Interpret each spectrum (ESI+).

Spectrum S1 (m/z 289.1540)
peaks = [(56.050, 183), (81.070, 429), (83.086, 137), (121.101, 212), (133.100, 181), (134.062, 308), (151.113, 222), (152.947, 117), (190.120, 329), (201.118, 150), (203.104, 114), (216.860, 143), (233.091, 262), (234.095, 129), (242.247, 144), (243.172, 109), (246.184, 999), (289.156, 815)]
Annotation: Precursor loses C4H8 to 233.091. Low-mass fragments fit 121.101 C9H13+, 83.086 C6H11+, 81.070 C6H9+, 56.050 C3H6N+. Formula: undetermined. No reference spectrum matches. Retention time: 34.9 min.

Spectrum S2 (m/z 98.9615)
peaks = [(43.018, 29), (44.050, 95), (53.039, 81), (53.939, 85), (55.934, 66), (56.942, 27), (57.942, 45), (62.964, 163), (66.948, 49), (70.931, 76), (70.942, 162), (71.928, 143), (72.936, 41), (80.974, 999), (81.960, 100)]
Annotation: Reads as inorganic or metal-containing ion. Retention time: 34.2 min.

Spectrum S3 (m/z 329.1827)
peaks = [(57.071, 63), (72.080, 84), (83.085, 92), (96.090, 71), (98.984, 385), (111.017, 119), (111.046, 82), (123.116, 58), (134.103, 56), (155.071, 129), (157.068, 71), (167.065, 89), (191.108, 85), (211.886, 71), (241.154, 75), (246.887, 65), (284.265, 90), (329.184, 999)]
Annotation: Low-mass fragments fit 83.085 C6H11+, 72.080 C4H10N+, 57.071 C4H9+. Formula: undetermined. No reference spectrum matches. Retention time: 34.8 min.

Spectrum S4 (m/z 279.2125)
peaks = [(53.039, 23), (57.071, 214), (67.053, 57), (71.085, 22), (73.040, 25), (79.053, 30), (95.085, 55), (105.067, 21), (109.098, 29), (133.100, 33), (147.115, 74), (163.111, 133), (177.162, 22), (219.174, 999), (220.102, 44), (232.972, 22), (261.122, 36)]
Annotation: Low-mass fragments fit 95.085 C7H11+, 57.071 C4H9+. Formula: undetermined. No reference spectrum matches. Retention time: 34.4 min.

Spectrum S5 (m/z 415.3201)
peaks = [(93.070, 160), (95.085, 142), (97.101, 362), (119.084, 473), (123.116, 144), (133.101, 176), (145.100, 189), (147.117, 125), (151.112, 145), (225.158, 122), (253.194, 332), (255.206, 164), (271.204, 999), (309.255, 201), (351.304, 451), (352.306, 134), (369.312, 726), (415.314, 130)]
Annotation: Likely formula C27H42O3 ([M+H]+, ion C27H43O3+). Retention time: 35.4 min.
Possible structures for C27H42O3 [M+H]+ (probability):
- CC1CCC(C(C)C2CCC3C4CC=C5CC(O)CCC5(C)C4CCC23C)OC1=O: 0.07
- CC(C)CC=CC(C(=O)O)C1CCC2C3CC=C4CC(O)CCC4(C)C3CCC12C (in silico): 0.04
- other: 0.89
Peak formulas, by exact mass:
- 93.070: C7H9+
- 95.085: C7H11+
- 97.101: C7H13+
- 119.084: C9H11+
- 123.116: C9H15+
- 133.101: C10H13+
- 145.100: C11H13+
- 147.117: C11H15+
- 151.112: C10H15O+
- 253.194: C19H25+
- 271.204: C19H27O+
- 351.304: C26H39+ loss of CH2O2 + H2O
- 369.312: C26H41O+ loss of CH2O2

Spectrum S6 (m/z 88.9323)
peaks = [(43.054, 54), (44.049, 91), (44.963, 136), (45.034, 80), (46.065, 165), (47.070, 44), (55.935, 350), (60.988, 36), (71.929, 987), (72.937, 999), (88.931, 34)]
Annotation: Reads as inorganic or metal-containing ion. Retention time: 34.8 min.

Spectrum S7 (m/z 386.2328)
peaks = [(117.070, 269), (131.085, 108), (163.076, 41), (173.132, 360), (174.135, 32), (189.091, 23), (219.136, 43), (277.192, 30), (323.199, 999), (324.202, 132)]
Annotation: Tentatively CC(C(=O)O)c1ccc(CCCCCc2ccc(C(C)C(=O)O)cc2)cc1 (C23H28O4, [M+NH4]+). Class: Prenol lipids. Retention time: 35.2 min.
Possible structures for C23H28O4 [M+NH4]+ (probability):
- CC(C(=O)O)c1ccc(CCCCCc2ccc(C(C)C(=O)O)cc2)cc1: 0.54
- 2-[4-[7-[4-(carboxymethyl)phenyl]heptyl]phenyl]acetic acid, O=C(O)Cc1ccc(CCCCCCCc2ccc(CC(=O)O)cc2)cc1: 0.09
- CC(C(=O)O)c1ccc(CC(C)(C)Cc2ccc(C(C)C(=O)O)cc2)cc1: 0.05
- other: 0.32
Peak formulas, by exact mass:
- 117.070: C9H9+
- 131.085: C10H11+
- 163.076: C10H11O2+
- 173.132: C13H17+
- 219.136: C14H19O2+
- 323.199: C22H27O2+ loss of CH5NO2

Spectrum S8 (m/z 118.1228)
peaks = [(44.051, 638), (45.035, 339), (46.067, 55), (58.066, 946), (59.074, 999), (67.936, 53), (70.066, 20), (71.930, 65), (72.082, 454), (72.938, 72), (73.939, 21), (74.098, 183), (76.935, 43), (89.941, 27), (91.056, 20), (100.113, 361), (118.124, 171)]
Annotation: Ion formula probably C6H16NO+. This spectrum alone may not be enough to confirm it. Retention time: 35.1 min.

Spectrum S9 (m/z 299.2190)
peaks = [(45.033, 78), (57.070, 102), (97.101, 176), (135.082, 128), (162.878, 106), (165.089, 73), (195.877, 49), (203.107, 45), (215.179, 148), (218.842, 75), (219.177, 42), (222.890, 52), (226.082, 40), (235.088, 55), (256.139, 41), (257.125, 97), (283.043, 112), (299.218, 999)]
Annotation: Low-mass fragments fit 97.101 C7H13+, 57.070 C4H9+, 45.033 C2H5O+. Formula: undetermined. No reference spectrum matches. Retention time: 34.7 min.

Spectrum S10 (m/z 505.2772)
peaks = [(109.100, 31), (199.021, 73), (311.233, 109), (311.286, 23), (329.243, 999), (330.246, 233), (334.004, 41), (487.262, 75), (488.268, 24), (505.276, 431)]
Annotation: Likely formula C26H42O8 ([M+Na]+, ion C26H42NaO8+). Retention time: 34.7 min.
Peak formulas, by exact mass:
- 199.021: C6H8NaO6+
- 311.233: C20H32NaO+
- 329.243: C20H34NaO2+
- 487.262: C26H40NaO7+ loss of H2O
- 505.276: precursor

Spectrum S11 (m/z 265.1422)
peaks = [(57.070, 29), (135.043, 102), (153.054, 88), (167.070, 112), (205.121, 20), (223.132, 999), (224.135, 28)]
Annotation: Likely formula C15H20O4 ([M+H]+, ion C15H21O4+). Retention time: 34.1 min.
Peak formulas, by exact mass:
- 135.043: C8H7O2+
- 153.054: C8H9O3+
- 167.070: C9H11O3+ loss of C6H10O
- 223.132: C13H19O3+ loss of C2H2O

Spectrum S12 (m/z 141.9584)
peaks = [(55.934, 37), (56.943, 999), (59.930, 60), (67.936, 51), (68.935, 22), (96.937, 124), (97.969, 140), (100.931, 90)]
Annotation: Reads as inorganic or metal-containing ion. Retention time: 35.5 min.

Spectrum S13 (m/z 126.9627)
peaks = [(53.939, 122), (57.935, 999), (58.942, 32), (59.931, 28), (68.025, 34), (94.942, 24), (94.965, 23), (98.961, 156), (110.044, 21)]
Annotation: Reads as inorganic or metal-containing ion. Retention time: 34.3 min.

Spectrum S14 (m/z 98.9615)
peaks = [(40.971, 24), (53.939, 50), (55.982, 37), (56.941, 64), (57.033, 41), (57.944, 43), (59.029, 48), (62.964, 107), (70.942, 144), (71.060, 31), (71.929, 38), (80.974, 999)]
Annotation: Reads as inorganic or metal-containing ion. Retention time: 34.8 min.

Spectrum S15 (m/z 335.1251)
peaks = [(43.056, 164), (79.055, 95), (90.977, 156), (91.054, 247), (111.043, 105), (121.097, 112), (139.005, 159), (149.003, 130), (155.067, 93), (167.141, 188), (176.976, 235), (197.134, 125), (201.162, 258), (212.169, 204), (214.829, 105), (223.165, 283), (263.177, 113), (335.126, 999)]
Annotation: Ion formula probably C19H20NaO4+. Retention time: 35.6 min.

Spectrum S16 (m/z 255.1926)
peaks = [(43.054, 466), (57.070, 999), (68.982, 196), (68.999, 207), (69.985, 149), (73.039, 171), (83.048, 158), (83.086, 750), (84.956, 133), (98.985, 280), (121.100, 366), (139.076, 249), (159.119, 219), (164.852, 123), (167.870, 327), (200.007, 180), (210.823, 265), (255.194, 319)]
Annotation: Low-mass fragments fit 57.070 C4H9+, 43.054 C3H7+. Formula: undetermined. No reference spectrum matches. Retention time: 34.3 min.

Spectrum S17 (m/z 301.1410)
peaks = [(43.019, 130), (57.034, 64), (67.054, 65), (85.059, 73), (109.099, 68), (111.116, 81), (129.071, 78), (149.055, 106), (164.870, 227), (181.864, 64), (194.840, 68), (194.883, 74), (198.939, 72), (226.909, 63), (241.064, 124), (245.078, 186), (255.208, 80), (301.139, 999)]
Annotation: Ion formula probably C16H22NaO4+. Retention time: 34.9 min.

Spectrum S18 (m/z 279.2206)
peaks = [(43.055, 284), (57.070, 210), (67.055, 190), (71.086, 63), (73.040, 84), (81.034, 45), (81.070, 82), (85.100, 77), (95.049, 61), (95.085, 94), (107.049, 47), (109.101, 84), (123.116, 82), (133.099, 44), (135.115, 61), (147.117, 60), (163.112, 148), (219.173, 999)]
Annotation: Low-mass fragments fit 73.040 C2H5N2O+, 71.086 C5H11+, 67.055 C5H7+, 57.070 C4H9+, 43.055 C3H7+. Formula: undetermined. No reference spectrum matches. Retention time: 34.3 min.

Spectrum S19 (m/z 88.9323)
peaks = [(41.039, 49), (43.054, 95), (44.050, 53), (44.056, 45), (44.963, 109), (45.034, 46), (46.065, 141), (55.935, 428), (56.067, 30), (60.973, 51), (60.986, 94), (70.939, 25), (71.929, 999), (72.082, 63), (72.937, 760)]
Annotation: Reads as inorganic or metal-containing ion. Retention time: 35.4 min.

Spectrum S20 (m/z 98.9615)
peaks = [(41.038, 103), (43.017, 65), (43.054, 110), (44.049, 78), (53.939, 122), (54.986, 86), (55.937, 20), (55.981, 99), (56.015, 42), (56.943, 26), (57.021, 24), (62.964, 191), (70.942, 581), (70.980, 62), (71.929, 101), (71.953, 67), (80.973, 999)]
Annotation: Reads as inorganic or metal-containing ion. Retention time: 35.3 min.

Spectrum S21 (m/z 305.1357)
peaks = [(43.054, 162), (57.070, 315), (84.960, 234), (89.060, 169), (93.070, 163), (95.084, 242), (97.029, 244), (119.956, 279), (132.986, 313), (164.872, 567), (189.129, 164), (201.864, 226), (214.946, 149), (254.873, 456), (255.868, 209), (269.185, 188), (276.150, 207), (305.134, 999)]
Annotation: Ion formula probably C15H22NaO5+. Much of the strong signal is not assigned to this ion. Retention time: 34.1 min.

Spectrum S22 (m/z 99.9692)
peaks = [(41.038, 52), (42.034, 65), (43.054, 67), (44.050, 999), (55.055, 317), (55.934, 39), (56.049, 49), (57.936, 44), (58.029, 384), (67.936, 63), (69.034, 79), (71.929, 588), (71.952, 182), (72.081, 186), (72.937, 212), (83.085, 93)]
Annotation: Formula: undetermined. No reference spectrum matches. Retention time: 34.7 min.

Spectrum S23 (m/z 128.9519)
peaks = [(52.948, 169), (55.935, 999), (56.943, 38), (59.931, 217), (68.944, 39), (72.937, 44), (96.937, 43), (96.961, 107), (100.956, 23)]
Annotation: Reads as inorganic or metal-containing ion. Retention time: 35.1 min.

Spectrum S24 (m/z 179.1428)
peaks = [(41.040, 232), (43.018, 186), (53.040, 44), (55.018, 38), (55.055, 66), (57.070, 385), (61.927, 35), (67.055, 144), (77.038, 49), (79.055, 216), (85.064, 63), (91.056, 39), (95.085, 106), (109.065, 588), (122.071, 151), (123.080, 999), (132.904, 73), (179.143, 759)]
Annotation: Likely formula C12H18O ([M+H]+, ion C12H19O+). Retention time: 35.3 min.
Peak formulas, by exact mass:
- 41.040: C3H5+
- 43.018: C2H3O+
- 53.040: C4H5+
- 55.055: C4H7+
- 57.070: C4H9+
- 67.055: C5H7+
- 77.038: C6H5+
- 79.055: C6H7+
- 85.064: C5H9O+ loss of C7H10
- 95.085: C7H11+ loss of C5H8O
- 109.065: C7H9O+ loss of C5H10
- 123.080: C8H11O+ loss of C4H8
- 179.143: precursor

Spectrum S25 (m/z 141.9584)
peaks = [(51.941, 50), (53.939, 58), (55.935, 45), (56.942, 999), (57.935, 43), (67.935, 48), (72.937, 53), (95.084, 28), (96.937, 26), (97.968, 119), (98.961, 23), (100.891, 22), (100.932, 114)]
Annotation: Reads as inorganic or metal-containing ion. Retention time: 34.6 min.

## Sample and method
Source: Homo sapiens
Instrument: 6545 Q-TOF LC/MS
Study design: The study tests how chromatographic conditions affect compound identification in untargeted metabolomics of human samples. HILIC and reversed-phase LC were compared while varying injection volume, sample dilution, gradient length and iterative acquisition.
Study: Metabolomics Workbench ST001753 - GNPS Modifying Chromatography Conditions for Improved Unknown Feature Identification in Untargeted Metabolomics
